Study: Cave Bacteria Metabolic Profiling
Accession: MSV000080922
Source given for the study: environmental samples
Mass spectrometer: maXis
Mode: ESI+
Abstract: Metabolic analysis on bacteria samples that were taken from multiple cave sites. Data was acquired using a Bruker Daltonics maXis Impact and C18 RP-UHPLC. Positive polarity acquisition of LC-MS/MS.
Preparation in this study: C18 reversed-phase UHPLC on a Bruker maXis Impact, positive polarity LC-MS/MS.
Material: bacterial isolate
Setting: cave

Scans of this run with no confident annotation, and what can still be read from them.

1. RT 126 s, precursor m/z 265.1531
strong (>30%): 120.080 [C8H10N+]
medium (5-30%): 84.081 [C5H10N+] 86.097 [C5H12N+] 98.060 [C5H8NO+] 103.056 110.071 116.070 [C5H10NO2+] 120.057 121.083 129.101 [C6H13N2O+] 130.063 130.086 [C6H12NO2+] 133.062 [C4H9N2O3+] 136.077 [C8H10NO+] 147.043 [C9H7O2+] 147.113 [C6H15N2O2+] 157.134 [C8H17N2O+] 244.164
Call: Tentative composition C14H21N2O3+. Class: Carboxylic acids and derivatives. (p = 0.60)

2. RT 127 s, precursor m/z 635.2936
strong (>30%): 244.129 [C10H18N3O4+] 341.181
medium (5-30%): 129.102 [C6H13N2O+] 147.076 [C5H11N2O3+] 181.097 [C9H13N2O2+] 203.117 [C12H15N2O+] 215.138 [C10H19N2O3+] 244.165 [C11H22N3O3+] 245.095 245.131 267.116 292.128 295.110 328.165 342.184 391.233 392.163 571.322 [C29H43N6O6+ (loss of O2S)]
Call: Tentative composition C29H43N6O8S+. This scan alone may not settle the call. (p = 0.72)

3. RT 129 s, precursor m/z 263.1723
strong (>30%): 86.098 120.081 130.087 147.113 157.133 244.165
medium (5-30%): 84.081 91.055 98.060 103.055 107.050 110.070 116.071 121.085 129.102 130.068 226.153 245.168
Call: Low-mass fragments fit 116.071 C5H10NO2+, 86.098 C5H12N+, 84.081 C5H10N+. Commonly read as 86.098 (leucine or isoleucine immonium), 84.081 (lysine or pipecolate immonium), though other structures fit.

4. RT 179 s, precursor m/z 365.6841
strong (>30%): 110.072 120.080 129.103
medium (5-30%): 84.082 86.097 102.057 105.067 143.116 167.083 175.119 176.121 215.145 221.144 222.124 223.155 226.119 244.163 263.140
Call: Low-mass fragments fit 102.057 C4H8NO2+, 86.097 C5H12N+, 84.082 C5H10N+. Commonly read as 86.097 (leucine or isoleucine immonium), 84.082 (lysine or pipecolate immonium), though other structures fit.

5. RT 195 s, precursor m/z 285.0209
strong (>30%): 92.050 [C6H6N+ (*c1ccc(N)cc1)] 108.045 [C6H6NO+] 110.072 [C5H8N3+] 156.012 [C6H6NO2S+ (*S(=O)(=O)c1ccc(N)cc1)]
medium (5-30%): 93.052 109.048 116.072 120.081 [C8H10N+] 130.017 [C4H5ClN3+ (*Nc1ccc(Cl)nn1)] 130.065 [C9H8N+] 178.134 223.156 251.151
weak (<5%): 98.061 157.014 206.129 219.042 234.123
Call: [M+H]+ of C10H9ClN4O2S, probably Sulfachloropyridazine, Nc1ccc(S(=O)(=O)Nc2ccc(Cl)nn2)cc1. (p = 0.77).
Chance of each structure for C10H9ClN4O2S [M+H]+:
  Sulfachloropyridazine, Nc1ccc(S(=O)(=O)Nc2ccc(Cl)nn2)cc1 77%
  Sulfaclozine, Nc1ccc(S(=O)(=O)Nc2cncc(Cl)n2)cc1 8%
  other 15%

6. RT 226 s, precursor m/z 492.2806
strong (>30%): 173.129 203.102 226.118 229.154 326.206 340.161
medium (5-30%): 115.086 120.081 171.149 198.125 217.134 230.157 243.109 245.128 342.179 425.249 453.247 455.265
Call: Low-mass fragments fit 115.086 C5H11N2O+.

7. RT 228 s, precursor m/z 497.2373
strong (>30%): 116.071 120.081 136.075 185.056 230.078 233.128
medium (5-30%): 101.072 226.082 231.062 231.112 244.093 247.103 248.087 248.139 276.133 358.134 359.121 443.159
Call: Low-mass fragments fit 116.071 C5H10NO2+, 101.072 C4H9N2O+.

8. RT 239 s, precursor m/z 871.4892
strong (>30%): 344.181 588.302
medium (5-30%): 213.159 217.133 [C13H17N2O+] 227.102 229.154 244.128 245.126 284.197 [C14H26N3O3+] 326.206 341.178 345.183 360.193 491.247 528.317 589.303 659.335 871.489 [precursor]
Call: Likely formula C43H66N8O11 ([M+H]+, ion C43H67N8O11+). (p = 0.74)

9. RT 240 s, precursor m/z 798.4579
strong (>30%): 243.134 244.131 326.206 344.181 356.217
medium (5-30%): 211.145 [C11H19N2O2+] 213.087 213.123 [C10H17N2O3+] 215.140 [C10H19N2O3+] 217.132 229.155 [C11H21N2O3+] 230.112 245.128 345.184 357.221 360.189 455.284 798.453 [precursor]
Call: Likely formula C37H63N7O12 ([M+H]+, ion C37H64N7O12+). (p = 0.87)

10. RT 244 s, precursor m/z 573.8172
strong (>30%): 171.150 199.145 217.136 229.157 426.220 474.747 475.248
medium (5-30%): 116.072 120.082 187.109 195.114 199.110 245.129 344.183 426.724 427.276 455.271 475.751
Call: Low-mass fragments fit 116.072 C5H10NO2+.

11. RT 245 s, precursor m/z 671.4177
strong (>30%): 263.141 473.279 [C25H37N4O5+]
medium (5-30%): 120.083 169.136 185.166 [C10H21N2O+] 197.131 213.162 217.136 [C13H17N2O+] 229.157 230.117 [C14H16NO2+] 244.131 245.130 264.144 310.215 341.185 360.195 376.226 474.282
Call: Likely formula C35H54N6O7 ([M+H]+, ion C35H55N6O7+). This scan alone may not settle the call. (p = 0.76).
Chance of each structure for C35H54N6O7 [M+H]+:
  CC(C)CC(NC(=O)C(Cc1ccccc1)NC(=O)C1CCCN1C(=O)C1CCCN1C(=O)C(NC(=O)C(N)C(C)C)C(C)C)C(=O)O 41%
  CCC(C)C(NC(=O)C(Cc1ccccc1)NC(=O)C1CCCN1C(=O)C1CCCN1C(=O)C(NC(=O)C(N)C(C)C)C(C)C)C(=O)O (in silico) 4%
  other 55%

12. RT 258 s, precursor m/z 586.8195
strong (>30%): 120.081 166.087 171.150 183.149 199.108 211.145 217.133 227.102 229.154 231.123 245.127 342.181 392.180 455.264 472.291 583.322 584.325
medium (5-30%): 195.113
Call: No confident match or formula.

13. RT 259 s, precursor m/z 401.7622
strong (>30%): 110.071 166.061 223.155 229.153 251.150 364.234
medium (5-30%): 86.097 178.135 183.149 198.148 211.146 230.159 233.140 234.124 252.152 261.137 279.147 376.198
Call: Low-mass fragments fit 86.097 C5H12N+.

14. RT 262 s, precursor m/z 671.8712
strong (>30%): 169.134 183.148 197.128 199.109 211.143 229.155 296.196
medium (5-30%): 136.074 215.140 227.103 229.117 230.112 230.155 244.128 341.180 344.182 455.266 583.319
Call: No confident match or formula.

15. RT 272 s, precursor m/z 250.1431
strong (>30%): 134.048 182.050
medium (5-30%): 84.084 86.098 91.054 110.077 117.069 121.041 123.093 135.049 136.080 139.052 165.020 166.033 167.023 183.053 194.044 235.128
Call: Tentative composition C14H20NO3+. This scan alone may not settle the call. Much of the strong signal is not assigned to this ion.

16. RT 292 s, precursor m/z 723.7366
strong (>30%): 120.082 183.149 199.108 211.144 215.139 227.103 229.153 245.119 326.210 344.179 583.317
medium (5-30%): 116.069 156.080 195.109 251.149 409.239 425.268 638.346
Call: Low-mass fragments fit 116.069 C5H10NO2+.

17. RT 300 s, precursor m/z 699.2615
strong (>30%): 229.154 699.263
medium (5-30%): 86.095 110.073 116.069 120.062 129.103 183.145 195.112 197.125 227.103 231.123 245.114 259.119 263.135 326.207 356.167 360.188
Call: Low-mass fragments fit 116.069 C5H10NO2+, 86.095 C5H12N+.

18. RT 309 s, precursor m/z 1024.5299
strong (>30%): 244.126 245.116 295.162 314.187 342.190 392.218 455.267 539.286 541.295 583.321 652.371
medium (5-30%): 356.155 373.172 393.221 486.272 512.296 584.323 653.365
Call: Unknown.

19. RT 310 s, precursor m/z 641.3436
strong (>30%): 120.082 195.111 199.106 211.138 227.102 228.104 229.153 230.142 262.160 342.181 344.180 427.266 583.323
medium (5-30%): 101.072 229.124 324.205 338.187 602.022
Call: Low-mass fragments fit 101.072 C4H9N2O+.

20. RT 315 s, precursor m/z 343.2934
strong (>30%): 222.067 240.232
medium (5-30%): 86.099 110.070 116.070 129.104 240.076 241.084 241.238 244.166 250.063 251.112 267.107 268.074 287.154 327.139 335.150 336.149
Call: Tentative composition C19H39N2O3+. Much of the strong signal is not assigned to this ion.

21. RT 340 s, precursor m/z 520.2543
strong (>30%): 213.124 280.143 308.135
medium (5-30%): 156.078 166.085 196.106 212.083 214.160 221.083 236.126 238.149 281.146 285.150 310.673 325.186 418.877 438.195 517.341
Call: Not annotated.

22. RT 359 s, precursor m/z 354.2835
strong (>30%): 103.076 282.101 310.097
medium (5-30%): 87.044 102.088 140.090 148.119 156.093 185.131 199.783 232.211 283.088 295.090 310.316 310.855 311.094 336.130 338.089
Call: Low-mass fragments fit 87.044 C4H7O2+.

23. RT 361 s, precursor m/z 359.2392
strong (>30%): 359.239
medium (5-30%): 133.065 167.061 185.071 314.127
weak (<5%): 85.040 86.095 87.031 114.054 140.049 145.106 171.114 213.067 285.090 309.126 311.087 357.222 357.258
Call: Low-mass fragments fit 86.095 C5H12N+, 85.040 C3H5N2O+. Commonly read as 86.095 (leucine or isoleucine immonium), though other structures fit.

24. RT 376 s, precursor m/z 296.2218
strong (>30%): 107.049 [C7H7O+] 149.061 [C9H9O2+]
medium (5-30%): 95.089 108.055 110.071 115.094 116.002 136.047 156.090 163.111 [C11H15O+] 219.171 219.204 224.075 255.014 256.262 263.141 279.088 281.145
Call: Tentative composition C17H30NO3+. (p = 0.84)

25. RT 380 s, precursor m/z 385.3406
strong (>30%): 84.081 [C5H10N+] 129.102 [C6H13N2O+] 130.086 [C6H12NO2+] 147.112 [C6H15N2O2+] 385.340 [precursor]
medium (5-30%): 81.069 [C6H9+] 101.106 [C5H13N2+] 109.101 [C8H13+] 112.078 [C6H10NO+] 129.072 133.062 [C4H9N2O3+] 142.083 148.051 163.111 [C11H15O+] 183.150 [C10H19N2O+] 209.039 238.996 300.100
Call: [M+H]+ of C22H44N2O3; a weak lead is Lys-C16:0, CCCCCCCCCCCCCCCC(=O)NC(CCCCN)C(=O)O or something close to it. Class: Carboxylic acids and derivatives. (p = 0.58).
Chance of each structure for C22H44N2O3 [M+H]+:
  Lys-C16:0, CCCCCCCCCCCCCCCC(=O)NC(CCCCN)C(=O)O 21%
  2-amino-6-(hexadecanoylamino)hexanoic acid, CCCCCCCCCCCCCCCC(=O)NCCCCC(N)C(=O)O 17%
  other 62%
